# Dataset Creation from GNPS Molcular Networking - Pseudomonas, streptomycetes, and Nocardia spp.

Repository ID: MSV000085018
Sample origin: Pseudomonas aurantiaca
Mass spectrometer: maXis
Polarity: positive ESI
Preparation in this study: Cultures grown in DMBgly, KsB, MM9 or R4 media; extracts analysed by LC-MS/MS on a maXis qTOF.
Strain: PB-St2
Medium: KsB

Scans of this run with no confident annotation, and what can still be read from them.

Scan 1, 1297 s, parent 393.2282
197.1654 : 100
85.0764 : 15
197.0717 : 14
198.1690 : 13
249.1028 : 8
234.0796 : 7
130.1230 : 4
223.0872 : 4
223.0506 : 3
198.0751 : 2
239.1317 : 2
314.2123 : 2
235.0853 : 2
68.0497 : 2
Candidate ion formulas, none certain: C23H29N4O2+ (score 0.56, explains 78%). The first would be C23H28N4O2 as [M+H]+. If C23H29N4O2+: fragments: 249.1028 C16H13N2O+, 223.0872 C14H11N2O+, 197.1654 C11H21N2O+, 197.0717 C12H9N2O+, 130.1230 C7H16NO+, 85.0764 C4H9N2+.

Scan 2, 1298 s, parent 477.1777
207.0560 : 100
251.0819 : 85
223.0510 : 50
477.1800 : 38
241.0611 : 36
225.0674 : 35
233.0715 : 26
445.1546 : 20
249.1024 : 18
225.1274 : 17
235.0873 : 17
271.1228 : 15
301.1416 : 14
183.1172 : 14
Candidate ion formulas, none certain: C18H35N2NaO7PS+ (score 0.11, explains 100%); C28H26N2NaO4+ (score 0.08, explains 93%).

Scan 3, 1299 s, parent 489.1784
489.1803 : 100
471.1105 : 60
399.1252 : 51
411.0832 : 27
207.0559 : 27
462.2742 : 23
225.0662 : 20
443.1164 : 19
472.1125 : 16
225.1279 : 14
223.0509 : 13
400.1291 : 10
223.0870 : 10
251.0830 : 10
No annotation.
